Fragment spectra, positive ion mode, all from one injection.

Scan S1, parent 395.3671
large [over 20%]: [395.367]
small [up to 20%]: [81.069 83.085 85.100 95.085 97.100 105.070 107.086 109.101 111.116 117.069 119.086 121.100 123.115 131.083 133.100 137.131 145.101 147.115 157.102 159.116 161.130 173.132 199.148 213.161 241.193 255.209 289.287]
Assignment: Ion formula probably C29H47+. Estimated probability 0.88. Observed at 417 s.
Candidates, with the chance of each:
- Ikshusterol, CCC(CCC(C)C1CCC2C3C(O)C=C4CC(O)CCC4(C)C3CCC12C)C(C)C as [M+H-2H2O]+ (0.19)
- Stigmast-4-ene-3,6-diol, CCC(CCC(C)C1CCC2C3CC(O)C4=CC(O)CCC4(C)C3CCC12C)C(C)C as [M+H-2H2O]+ (0.04)
- CCC(CCC(C)C1CCC2C3C=CC4=CC=CCC4(C)C3CCC12C)C(C)C as [M+H]+ (0.04)
- other (0.73)
Assigned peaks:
- 81.069 C6H9+
- 83.085 C6H11+
- 85.100 C6H13+
- 95.085 C7H11+
- 105.070 C8H9+
- 109.101 C8H13+
- 111.116 C8H15+
- 117.069 C9H9+
- 119.086 C9H11+
- 121.100 C9H13+
- 123.115 C9H15+
- 133.100 C10H13+
- 137.131 C10H17+
- 145.101 C11H13+
- 147.115 C11H15+
- 157.102 C12H13+
- 159.116 C12H15+
- 173.132 C13H17+
- 199.148 C15H19+
- 241.193 C18H25+
- 255.209 C19H27+
- 289.287 C21H37+
- 395.367 C29H47+ precursor

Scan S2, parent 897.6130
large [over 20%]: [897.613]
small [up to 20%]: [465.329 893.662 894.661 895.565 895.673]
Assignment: Ion formula probably C44H90NaO16+. This ion alone may not settle the call. Observed at 416 s.

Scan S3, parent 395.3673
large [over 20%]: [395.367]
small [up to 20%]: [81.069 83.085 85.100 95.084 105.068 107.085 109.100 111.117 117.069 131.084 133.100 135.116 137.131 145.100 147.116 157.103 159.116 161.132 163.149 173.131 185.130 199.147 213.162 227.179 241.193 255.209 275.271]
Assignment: Ion formula probably C29H47+. Likely class: Steroids and steroid derivatives. Estimated probability 0.88. Observed at 418 s.
Candidates, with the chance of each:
- Ikshusterol, CCC(CCC(C)C1CCC2C3C(O)C=C4CC(O)CCC4(C)C3CCC12C)C(C)C as [M+H-2H2O]+ (0.19)
- Stigmast-4-ene-3,6-diol, CCC(CCC(C)C1CCC2C3CC(O)C4=CC(O)CCC4(C)C3CCC12C)C(C)C as [M+H-2H2O]+ (0.04)
- CCC(CCC(C)C1CCC2C3C=CC4=CC=CCC4(C)C3CCC12C)C(C)C as [M+H]+ (0.04)
- other (0.73)
Assigned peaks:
- 81.069 C6H9+
- 83.085 C6H11+
- 85.100 C6H13+
- 95.084 C7H11+
- 107.085 C8H11+
- 109.100 C8H13+
- 111.117 C8H15+
- 117.069 C9H9+
- 131.084 C10H11+
- 135.116 C10H15+
- 145.100 C11H13+
- 147.116 C11H15+
- 159.116 C12H15+
- 161.132 C12H17+
- 173.131 C13H17+
- 199.147 C15H19+
- 213.162 C16H21+
- 227.179 C17H23+
- 241.193 C18H25+
- 255.209 C19H27+
- 275.271 C20H35+
- 395.367 C29H47+ precursor

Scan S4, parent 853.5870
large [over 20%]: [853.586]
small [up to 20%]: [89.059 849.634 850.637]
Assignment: Ion formula probably C42H86NaO15+. This ion alone may not settle the call. Observed at 417 s.

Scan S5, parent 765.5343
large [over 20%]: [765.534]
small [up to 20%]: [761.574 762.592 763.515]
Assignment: Ion formula probably C38H78NaO13+. This ion alone may not settle the call. Observed at 413 s.

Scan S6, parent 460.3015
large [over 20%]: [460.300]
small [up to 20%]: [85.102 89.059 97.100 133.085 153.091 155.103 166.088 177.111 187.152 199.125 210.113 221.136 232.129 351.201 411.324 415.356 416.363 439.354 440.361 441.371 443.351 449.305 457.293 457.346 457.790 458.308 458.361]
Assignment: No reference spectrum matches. Formula: undetermined. Small ions: 97.100 C7H13+, 89.059 C4H9O2+, 85.102 C6H13+. Commonly read as 89.059 (polyethylene glycol unit), though other structures fit. Observed at 416 s.

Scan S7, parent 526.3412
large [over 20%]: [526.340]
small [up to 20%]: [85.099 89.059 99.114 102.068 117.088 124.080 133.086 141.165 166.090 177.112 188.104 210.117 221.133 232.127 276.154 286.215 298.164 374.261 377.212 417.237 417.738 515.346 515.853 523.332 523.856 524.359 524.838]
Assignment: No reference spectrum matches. Formula: undetermined. Small ions: 133.086 C6H13O3+, 89.059 C4H9O2+. Commonly read as 133.086 (polyethylene glycol unit), 89.059 (polyethylene glycol unit), though other structures fit. Observed at 414 s.

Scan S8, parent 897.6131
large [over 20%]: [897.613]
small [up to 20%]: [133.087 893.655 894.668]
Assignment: Ion formula probably C44H90NaO16+. This ion alone may not settle the call. Observed at 417 s.

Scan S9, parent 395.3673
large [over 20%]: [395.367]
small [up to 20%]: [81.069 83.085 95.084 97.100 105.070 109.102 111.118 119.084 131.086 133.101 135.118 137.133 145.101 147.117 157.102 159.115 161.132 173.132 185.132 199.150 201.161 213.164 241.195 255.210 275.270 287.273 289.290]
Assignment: Ion formula probably C29H47+. Estimated probability 0.88. Observed at 412 s.
Candidates, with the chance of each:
- Ikshusterol, CCC(CCC(C)C1CCC2C3C(O)C=C4CC(O)CCC4(C)C3CCC12C)C(C)C as [M+H-2H2O]+ (0.19)
- Stigmast-4-ene-3,6-diol, CCC(CCC(C)C1CCC2C3CC(O)C4=CC(O)CCC4(C)C3CCC12C)C(C)C as [M+H-2H2O]+ (0.04)
- CCC(CCC(C)C1CCC2C3C=CC4=CC=CCC4(C)C3CCC12C)C(C)C as [M+H]+ (0.04)
- other (0.73)
Assigned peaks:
- 81.069 C6H9+
- 83.085 C6H11+
- 105.070 C8H9+
- 109.102 C8H13+
- 119.084 C9H11+
- 131.086 C10H11+
- 133.101 C10H13+
- 137.133 C10H17+
- 145.101 C11H13+
- 147.117 C11H15+
- 161.132 C12H17+
- 173.132 C13H17+
- 185.132 C14H17+
- 241.195 C18H25+
- 255.210 C19H27+
- 287.273 C21H35+
- 395.367 C29H47+ precursor

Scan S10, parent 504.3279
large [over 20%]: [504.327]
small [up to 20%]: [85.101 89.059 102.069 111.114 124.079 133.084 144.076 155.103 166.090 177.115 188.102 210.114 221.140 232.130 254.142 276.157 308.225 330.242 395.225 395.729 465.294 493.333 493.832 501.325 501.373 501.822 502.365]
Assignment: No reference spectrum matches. Formula: undetermined. Small ions: 144.076 C5H10N3O2+, 89.059 C4H9O2+, 85.101 C6H13+. Commonly read as 89.059 (polyethylene glycol unit), though other structures fit. Observed at 414 s.

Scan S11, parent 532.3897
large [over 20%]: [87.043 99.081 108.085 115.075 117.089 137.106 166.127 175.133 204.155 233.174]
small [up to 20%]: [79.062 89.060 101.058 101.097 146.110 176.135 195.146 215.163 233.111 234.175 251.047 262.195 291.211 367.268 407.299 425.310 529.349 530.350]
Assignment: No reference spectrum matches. Formula: undetermined. Small ions: 115.075 C6H11O2+, 99.081 C6H11O+. Observed at 412 s.

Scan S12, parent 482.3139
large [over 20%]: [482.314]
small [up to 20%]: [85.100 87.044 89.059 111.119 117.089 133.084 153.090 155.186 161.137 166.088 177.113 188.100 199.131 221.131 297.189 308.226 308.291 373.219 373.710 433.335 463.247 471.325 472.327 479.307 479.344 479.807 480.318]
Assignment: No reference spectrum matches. Formula: undetermined. Small ions: 89.059 C4H9O2+, 87.044 C4H7O2+, 85.100 C6H13+. Commonly read as 89.059 (polyethylene glycol unit), though other structures fit. Observed at 416 s.

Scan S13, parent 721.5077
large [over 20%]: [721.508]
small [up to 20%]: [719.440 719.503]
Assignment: Ion formula probably C36H74NaO12+. This ion alone may not settle the call. Observed at 413 s.

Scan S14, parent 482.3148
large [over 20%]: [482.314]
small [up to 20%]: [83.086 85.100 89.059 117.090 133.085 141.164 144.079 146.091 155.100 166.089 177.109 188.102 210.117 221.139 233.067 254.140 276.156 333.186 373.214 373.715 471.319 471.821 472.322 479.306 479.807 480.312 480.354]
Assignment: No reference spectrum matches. Formula: undetermined. Small ions: 146.091 C5H12N3O2+, 141.164 C10H21+, 89.059 C4H9O2+, 85.100 C6H13+, 83.086 C6H11+. Commonly read as 89.059 (polyethylene glycol unit), though other structures fit. Observed at 415 s.

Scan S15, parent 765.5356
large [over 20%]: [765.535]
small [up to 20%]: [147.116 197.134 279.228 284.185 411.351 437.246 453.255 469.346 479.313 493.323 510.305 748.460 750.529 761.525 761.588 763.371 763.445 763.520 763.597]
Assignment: Ion formula probably C38H78NaO13+. This ion alone may not settle the call. Observed at 414 s.
